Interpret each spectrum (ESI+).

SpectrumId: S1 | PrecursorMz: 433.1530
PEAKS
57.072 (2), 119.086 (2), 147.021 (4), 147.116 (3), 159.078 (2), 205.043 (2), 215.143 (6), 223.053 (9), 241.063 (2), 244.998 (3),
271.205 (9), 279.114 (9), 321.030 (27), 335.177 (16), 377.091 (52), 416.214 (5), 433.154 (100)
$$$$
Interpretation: Losses from the precursor: C4H8 to 377.091, H3PO4 to 335.177. Formula: undetermined. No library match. Elutes at 2.2 min.

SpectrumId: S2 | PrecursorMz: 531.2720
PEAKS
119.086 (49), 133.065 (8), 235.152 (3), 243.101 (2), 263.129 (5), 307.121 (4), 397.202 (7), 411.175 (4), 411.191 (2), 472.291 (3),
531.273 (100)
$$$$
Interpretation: Ion formula probably C33H39O6+. This ion alone may not settle the call. Elutes at 2.1 min.
Peaks: 119.086 = C9H11+; 133.065 = C9H9O+; 235.152 = C11H23O5+; 263.129 = C15H19O4+; 397.202 = C24H29O5+; 531.273 = C33H39O6+ precursor

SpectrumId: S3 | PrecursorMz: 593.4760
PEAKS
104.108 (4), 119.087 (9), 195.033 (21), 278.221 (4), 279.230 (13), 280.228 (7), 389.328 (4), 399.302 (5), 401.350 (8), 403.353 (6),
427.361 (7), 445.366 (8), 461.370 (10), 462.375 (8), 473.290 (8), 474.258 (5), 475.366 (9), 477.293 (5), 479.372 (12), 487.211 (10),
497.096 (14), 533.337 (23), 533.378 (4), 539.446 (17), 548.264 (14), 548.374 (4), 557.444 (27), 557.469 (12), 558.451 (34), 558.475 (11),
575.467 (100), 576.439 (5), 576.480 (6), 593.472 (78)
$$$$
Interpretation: Likely formula C36H64O6 ([M+H]+, ion C36H65O6+). Elutes at 2.0 min.

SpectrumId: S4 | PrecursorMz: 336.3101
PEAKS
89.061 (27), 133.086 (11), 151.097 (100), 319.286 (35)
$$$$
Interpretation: Likely Triethylene Glycol Monododecyl Ether, CCCCCCCCCCCCOCCOCCOCCO or a close isomer (C18H38O4, [M+NH4]+). Likely class: Organooxygen compounds. Elutes at 1.9 min.
Peaks: 151.097 = C6H15O4+; 319.286 = C18H39O4+ loss of NH3
Candidates for C18H38O4 [M+NH4]+, with the chance of each: 0.70 Triethylene Glycol Monododecyl Ether, CCCCCCCCCCCCOCCOCCOCCO; 0.06 2-[2-[2-(10-methylundecoxy)ethoxy]ethoxy]ethanol, CC(C)CCCCCCCCCOCCOCCOCCO; 0.05 2-[2-[2-(3-methylundecoxy)ethoxy]ethoxy]ethanol, CCCCCCCCC(C)CCOCCOCCOCCO; 0.04 2-[2-[2-(9-methylundecoxy)ethoxy]ethoxy]ethanol, CCC(C)CCCCCCCCOCCOCCOCCO; 0.03 2-[2-[2-(5-methylundecoxy)ethoxy]ethoxy]ethanol, CCCCCCC(C)CCCCOCCOCCOCCO; 0.12 something else

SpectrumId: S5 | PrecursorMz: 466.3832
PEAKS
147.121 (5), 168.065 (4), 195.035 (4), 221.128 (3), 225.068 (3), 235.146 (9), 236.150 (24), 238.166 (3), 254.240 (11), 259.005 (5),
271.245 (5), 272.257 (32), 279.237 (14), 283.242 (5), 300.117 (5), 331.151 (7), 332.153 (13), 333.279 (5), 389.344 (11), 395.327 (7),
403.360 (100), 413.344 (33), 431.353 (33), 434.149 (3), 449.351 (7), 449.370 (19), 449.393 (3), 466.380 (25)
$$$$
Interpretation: Ion formula C28H52NO4+; adduct and structure open. This scan alone may not settle the call. Elutes at 2.0 min.
Peaks: 235.146 = C18H19+; 272.257 = C16H34NO2+; 333.279 = C22H37O2+; 389.344 = C26H45O2+ loss of C2H7NO2; 403.360 = C27H47O2+ loss of CH5NO2; 413.344 = C28H45O2+ loss of 2 H2O + NH3; 431.353 = C28H47O3+ loss of H2O + NH3

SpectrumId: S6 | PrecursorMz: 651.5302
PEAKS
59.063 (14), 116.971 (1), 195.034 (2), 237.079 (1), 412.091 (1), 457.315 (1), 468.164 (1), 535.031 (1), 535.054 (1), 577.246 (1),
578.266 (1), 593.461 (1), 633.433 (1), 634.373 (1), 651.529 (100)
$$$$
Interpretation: Ion formula probably C38H71N2O6+. This ion alone may not settle the call. Elutes at 2.0 min.

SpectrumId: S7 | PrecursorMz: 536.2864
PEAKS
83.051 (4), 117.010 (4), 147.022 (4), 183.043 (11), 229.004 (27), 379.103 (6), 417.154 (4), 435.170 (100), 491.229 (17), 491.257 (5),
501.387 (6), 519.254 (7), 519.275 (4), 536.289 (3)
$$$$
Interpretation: Losses from the precursor: C2H7N to 491.229. Tentative formulas, best first: C25H48NO7P2+ (score 0.20, explains 71%). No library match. Elutes at 2.0 min.

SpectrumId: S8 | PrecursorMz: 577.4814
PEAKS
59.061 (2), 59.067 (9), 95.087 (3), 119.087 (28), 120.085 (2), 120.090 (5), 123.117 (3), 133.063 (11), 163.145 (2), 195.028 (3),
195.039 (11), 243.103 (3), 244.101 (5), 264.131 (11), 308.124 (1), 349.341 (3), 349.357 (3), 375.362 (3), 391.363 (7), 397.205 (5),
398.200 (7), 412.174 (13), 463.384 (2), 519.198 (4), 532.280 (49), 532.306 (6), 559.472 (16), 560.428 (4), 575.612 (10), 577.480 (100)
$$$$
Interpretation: Ion formula probably C36H65O5+. Elutes at 2.0 min.

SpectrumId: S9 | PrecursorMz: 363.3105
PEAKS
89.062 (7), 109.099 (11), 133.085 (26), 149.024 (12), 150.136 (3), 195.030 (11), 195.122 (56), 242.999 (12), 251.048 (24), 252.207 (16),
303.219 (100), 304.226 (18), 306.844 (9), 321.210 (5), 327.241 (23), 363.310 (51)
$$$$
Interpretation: Ion formula probably C20H43O5+. Elutes at 1.9 min.

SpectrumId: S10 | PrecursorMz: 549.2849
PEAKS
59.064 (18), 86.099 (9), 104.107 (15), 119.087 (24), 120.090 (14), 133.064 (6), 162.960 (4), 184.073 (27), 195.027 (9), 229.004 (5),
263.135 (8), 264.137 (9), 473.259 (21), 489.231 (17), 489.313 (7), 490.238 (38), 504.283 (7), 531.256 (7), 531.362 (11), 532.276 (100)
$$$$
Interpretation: Small ions: 119.087 C9H11+, 104.107 C5H14NO+. Possible markers: 104.107 (choline). Formula: undetermined. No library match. Elutes at 2.1 min.

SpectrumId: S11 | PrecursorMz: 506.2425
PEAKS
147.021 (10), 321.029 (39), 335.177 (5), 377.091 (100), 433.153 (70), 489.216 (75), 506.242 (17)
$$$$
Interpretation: Likely formula C23H38O7P2 ([M+NH4]+, ion C23H42NO7P2+). Elutes at 2.2 min.
Peaks: 147.021 = C5H8O3P+; 321.029 = C11H15O7P2+; 377.091 = C15H23O7P2+; 433.153 = C19H31O7P2+ loss of C4H11N; 489.216 = C23H39O7P2+ loss of NH3; 506.242 = C23H42NO7P2+ precursor
Candidates for C23H38O7P2 [M+NH4]+, with the chance of each: 0.18 CC(C)(C)c1cc(C(C)(C)C)c(OP2OCC3(CO2)COP(=O)(O)OC3)c(C(C)(C)C)c1 (in silico); 0.82 something else

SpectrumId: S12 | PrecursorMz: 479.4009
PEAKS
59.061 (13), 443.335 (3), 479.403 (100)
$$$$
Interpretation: Ion formula probably C25H55N2O6+. This ion alone may not settle the call. Elutes at 2.2 min.
Peaks: 59.061 = C2H7N2+; 479.403 = C25H55N2O6+ precursor

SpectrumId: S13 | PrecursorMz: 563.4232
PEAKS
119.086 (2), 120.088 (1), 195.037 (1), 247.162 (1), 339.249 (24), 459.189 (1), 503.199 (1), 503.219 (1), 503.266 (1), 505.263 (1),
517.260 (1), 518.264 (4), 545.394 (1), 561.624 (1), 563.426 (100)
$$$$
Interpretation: Ion formula probably C32H60NaO6+. This ion alone may not settle the call. Elutes at 1.9 min.
Peaks: 119.086 = C9H11+; 339.249 = C18H36NaO4+; 563.426 = C32H60NaO6+ precursor

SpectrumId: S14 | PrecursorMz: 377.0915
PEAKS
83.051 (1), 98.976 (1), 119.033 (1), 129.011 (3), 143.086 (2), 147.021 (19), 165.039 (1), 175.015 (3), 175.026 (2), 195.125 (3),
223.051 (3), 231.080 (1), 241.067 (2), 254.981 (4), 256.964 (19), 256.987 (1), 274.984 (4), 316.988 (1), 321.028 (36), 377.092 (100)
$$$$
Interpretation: Likely iron adduct ion: FeC17H23NO5+. Elutes at 2.2 min.

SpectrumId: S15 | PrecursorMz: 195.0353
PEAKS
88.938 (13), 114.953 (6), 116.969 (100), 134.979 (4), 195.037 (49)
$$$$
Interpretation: Reads as inorganic or metal-containing ion. Elutes at 2.0 min.

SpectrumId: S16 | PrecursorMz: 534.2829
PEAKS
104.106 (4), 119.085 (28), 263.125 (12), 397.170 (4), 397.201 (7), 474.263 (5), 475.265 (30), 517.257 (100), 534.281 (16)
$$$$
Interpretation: Losses from the precursor: NH3 to 517.257. Small ions: 119.085 C9H11+. Formula: undetermined. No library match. Elutes at 2.0 min.

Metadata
Organism: Homo sapiens
Sample: time: baseline; clinical group: stopped therapy within 6 months due to arthralgia; material: serum; method: positive mode; treatment: before aromatase inhibitor therapy
Data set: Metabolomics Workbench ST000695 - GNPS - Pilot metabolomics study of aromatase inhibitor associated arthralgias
